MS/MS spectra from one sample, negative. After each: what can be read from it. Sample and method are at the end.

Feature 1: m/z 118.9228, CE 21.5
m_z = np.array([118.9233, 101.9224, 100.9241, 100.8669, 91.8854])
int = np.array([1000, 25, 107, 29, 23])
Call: Reads as inorganic or metal-containing ion. (p = 0.65) The spectrum may be mixed. Elutes at 1622 s.

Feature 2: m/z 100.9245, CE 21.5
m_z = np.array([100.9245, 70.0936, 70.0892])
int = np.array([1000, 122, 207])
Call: Reads as inorganic or metal-containing ion. A better scan would help confirm this. (p = 0.78) The spectrum may be mixed. Elutes at 1622 s.

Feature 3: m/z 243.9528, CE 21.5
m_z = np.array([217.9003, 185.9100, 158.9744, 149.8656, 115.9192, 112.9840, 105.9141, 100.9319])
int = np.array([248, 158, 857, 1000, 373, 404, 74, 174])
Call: Reads as inorganic or metal-containing ion. (p = 0.80) The spectrum may be mixed. Elutes at 1622 s.

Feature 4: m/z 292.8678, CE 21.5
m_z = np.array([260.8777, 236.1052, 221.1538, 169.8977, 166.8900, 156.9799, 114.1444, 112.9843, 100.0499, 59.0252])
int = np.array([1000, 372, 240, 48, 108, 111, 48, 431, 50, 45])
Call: Reads as inorganic or metal-containing ion. (p = 0.80) The spectrum may be mixed. Elutes at 1622 s.

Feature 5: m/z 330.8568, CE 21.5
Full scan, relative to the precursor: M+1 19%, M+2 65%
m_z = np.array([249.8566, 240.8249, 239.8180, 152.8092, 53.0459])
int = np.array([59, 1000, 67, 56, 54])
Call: Reads as inorganic or metal-containing ion. (p = 0.65). Elutes at 1622 s.

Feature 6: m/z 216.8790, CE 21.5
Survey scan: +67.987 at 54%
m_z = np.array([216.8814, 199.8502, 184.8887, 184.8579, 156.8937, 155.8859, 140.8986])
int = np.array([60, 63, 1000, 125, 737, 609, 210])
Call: Reads as inorganic or metal-containing ion. (p = 0.80). Elutes at 1623 s.

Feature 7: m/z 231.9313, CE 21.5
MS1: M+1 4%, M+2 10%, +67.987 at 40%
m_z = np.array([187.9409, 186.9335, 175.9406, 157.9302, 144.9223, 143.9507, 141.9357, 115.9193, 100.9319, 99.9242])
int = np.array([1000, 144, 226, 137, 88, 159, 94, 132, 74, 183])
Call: Reads as inorganic or metal-containing ion. (p = 0.80). Elutes at 1623 s.

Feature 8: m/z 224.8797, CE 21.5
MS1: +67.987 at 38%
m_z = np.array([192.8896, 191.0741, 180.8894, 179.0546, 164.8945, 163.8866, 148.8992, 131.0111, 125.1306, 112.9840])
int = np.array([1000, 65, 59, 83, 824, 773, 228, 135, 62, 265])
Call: Reads as inorganic or metal-containing ion. (p = 0.80). Elutes at 1623 s.

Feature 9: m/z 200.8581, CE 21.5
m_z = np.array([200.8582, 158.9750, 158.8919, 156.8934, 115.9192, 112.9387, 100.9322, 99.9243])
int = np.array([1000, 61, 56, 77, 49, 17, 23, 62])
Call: Reads as inorganic or metal-containing ion. (p = 0.80). Elutes at 1623 s.

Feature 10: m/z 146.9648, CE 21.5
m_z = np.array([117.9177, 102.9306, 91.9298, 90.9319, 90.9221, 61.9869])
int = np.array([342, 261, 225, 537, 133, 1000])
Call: Reads as inorganic or metal-containing ion. (p = 0.80) The spectrum may be mixed. Elutes at 1624 s.

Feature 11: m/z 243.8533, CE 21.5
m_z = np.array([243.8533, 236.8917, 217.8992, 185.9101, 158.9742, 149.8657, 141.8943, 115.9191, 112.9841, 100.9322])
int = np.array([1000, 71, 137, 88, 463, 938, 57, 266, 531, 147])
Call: Reads as inorganic or metal-containing ion. (p = 0.80) The spectrum may be mixed. Elutes at 1624 s.

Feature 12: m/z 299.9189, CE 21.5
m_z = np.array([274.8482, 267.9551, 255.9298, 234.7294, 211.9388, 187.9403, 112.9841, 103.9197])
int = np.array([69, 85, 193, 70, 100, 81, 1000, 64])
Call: Reads as inorganic or metal-containing ion. (p = 0.80). Elutes at 1624 s.

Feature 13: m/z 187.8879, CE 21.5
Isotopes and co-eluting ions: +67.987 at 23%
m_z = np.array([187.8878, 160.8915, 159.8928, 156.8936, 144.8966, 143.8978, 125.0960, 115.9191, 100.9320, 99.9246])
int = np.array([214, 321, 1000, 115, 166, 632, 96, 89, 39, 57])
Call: Reads as inorganic or metal-containing ion. (p = 0.80). Elutes at 1624 s.

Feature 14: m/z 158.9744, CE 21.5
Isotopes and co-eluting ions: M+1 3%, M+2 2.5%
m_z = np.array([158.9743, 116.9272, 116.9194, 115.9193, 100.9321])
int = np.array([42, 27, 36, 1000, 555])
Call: Reads as inorganic or metal-containing ion. (p = 0.80). Elutes at 1625 s.

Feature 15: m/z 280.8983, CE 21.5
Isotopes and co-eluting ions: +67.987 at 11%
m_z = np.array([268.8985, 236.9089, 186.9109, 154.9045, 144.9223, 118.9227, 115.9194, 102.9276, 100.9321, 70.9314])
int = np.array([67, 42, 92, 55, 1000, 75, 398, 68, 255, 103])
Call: Reads as inorganic or metal-containing ion. (p = 0.80). Elutes at 1625 s.

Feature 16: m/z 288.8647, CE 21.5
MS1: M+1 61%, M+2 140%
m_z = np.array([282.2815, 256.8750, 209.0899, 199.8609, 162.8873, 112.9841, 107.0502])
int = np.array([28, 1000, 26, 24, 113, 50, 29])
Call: Reads as inorganic or metal-containing ion. A better scan would help confirm this. (p = 0.78). Elutes at 1625 s.

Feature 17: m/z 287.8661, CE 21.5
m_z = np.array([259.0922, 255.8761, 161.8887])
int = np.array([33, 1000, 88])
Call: Reads as inorganic or metal-containing ion. A better scan would help confirm this. (p = 0.78). Elutes at 1625 s.

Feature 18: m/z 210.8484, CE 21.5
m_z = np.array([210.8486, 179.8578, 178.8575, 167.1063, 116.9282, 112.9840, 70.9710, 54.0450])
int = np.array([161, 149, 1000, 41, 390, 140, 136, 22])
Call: Reads as inorganic or metal-containing ion. (p = 0.80) The spectrum may be mixed. Elutes at 1626 s.

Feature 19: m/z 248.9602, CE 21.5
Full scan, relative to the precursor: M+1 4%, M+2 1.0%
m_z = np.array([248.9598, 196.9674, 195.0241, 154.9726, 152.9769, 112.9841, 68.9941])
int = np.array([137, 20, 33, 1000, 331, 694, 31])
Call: Reads as inorganic or metal-containing ion. (p = 0.80). Elutes at 1626 s.

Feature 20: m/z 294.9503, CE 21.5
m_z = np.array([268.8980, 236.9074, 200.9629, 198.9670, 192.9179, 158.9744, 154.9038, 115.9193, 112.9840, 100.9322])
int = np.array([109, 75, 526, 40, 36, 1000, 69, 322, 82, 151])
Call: Reads as inorganic or metal-containing ion. (p = 0.80). Elutes at 1626 s.

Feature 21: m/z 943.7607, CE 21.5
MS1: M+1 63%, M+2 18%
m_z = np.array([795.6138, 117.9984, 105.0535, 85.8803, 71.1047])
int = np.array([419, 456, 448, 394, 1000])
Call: Tentative composition C58H103O9-. A better scan would help confirm this. Some main peaks are unassigned, so the spectrum may be mixed. Elutes at 1626 s.

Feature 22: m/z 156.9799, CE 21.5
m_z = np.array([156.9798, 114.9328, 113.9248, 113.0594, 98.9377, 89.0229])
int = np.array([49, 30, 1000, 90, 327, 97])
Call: Reads as inorganic or metal-containing ion. (p = 0.80). Elutes at 1626 s.

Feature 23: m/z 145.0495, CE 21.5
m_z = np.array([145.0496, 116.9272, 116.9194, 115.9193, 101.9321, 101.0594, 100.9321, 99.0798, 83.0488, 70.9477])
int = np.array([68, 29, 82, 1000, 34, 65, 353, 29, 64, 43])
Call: Reads as inorganic or metal-containing ion. (p = 0.80) The spectrum may be mixed. Elutes at 1626 s.

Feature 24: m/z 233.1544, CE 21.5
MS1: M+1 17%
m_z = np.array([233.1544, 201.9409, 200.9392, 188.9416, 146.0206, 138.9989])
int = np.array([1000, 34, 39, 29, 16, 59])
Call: Reads as inorganic or metal-containing ion. A better scan would help confirm this. (p = 0.78). Elutes at 1627 s.

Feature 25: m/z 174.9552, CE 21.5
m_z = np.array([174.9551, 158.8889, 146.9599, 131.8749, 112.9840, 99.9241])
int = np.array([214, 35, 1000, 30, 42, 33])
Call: Precursor loses CO to 146.9599. Tentative composition C4ClN2O4-. (p = 0.63). Elutes at 1627 s.
Structure candidates for C4HClN2O4 [M-H]-, most likely first: 1-chloro-1,3-diazinane-2,4,5,6-tetrone, O=C1NC(=O)N(Cl)C(=O)C1=O (13%); O=C1NC(=O)C(=O)N(Cl)C1=O (in silico) (9%); something else (78%)

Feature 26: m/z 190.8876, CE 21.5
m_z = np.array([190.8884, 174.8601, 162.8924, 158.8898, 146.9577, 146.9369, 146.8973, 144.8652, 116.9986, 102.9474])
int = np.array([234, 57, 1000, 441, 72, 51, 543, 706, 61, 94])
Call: Reads as inorganic or metal-containing ion. (p = 0.80) The spectrum may be mixed. Elutes at 1627 s.

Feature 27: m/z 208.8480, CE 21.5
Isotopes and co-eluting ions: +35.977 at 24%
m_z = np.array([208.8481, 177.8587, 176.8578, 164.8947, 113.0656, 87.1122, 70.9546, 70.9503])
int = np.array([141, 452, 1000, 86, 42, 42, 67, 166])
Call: Reads as inorganic or metal-containing ion. (p = 0.80). Elutes at 1627 s.

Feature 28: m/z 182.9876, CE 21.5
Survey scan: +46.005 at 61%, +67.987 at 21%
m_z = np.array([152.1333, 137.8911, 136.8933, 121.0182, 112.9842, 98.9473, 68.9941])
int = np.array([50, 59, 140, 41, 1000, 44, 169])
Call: Reads as inorganic or metal-containing ion. (p = 0.80). Elutes at 1627 s.

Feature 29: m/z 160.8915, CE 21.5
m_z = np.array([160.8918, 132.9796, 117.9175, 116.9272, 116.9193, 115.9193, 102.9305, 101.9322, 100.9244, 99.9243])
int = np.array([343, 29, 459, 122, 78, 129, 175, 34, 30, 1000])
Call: Reads as inorganic or metal-containing ion. (p = 0.80) The spectrum may be mixed. Elutes at 1627 s.

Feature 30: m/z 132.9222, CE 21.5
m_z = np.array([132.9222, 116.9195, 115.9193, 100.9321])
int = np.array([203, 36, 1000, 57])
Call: Reads as inorganic or metal-containing ion. A better scan would help confirm this. (p = 0.78). Elutes at 1628 s.

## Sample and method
Sample origin: Solanum lycopersicum
Acquired on: Thermo Q Exactive Plus Orbitrap
Sample: method: C30 reversed phase, negative mode; extract: isopropanol/chloroform/methanol lipid extraction; treatment: control (no waterlogging); material: roots; strain: Moneymaker
Study: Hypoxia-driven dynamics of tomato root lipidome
